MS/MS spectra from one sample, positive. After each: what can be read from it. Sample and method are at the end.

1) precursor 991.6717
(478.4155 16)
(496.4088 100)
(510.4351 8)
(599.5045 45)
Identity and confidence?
The ion is C48H101N2O14P2+. A better scan would help confirm this. Confidence 0.96. Retention 454 s.
Peak formulas, by exact mass: m/z 599.5045 C31H73N2O4P2+

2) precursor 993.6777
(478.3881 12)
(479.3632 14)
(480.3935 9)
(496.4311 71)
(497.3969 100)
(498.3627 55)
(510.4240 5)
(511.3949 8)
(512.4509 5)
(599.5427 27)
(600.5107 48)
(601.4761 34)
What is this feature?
Ion formula probably C48H101N2O14P2+. What was isolated is the M+2 isotope of that ion. Confidence 0.86. Retention 456 s.

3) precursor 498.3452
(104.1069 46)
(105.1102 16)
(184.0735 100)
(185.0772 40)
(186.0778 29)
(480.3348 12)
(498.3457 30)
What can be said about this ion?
Ion formula probably C24H51NO7P+. What was isolated is the M+2 isotope of that ion. Confidence 0.80. Retention 460 s.

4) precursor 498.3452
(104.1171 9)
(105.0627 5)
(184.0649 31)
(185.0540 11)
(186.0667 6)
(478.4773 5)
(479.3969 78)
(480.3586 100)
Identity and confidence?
Ion formula probably C24H51NO7P+. What was isolated is the M+2 isotope of that ion. Retention 460 s.

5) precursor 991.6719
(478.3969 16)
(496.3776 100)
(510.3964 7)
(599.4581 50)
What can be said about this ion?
The ion is C48H101N2O14P2+. A better scan would help confirm this. Confidence 0.97. Retention 463 s.
Peak formulas, by exact mass: m/z 599.4581 C31H69O6P2+

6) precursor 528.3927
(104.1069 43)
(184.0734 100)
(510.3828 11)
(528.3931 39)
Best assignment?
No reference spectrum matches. Candidate ion formulas, none certain: C28H55N3O4P+ (score 0.11, explains 94%). Neutral losses: H2O to 510.3828. Small ions: 104.1069 C5H14NO+. Possible markers: 104.1069 (choline). Retention 466 s.

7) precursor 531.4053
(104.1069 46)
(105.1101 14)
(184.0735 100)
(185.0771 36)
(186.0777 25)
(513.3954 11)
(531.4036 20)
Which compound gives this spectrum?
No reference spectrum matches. No confident formula. Neutral losses: H2O to 513.3954. Small ions: 104.1069 C5H14NO+. Possible markers: 104.1069 (choline). Retention 468 s.

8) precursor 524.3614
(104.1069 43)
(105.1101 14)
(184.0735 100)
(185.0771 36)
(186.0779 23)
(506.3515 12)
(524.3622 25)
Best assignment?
The ion is C26H53NO7P+. What was isolated is the M+2 isotope of that ion. Confidence 0.96. Retention 468 s.

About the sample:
Source: Homo sapiens
Acquired on: LTQ Velos ETD
Run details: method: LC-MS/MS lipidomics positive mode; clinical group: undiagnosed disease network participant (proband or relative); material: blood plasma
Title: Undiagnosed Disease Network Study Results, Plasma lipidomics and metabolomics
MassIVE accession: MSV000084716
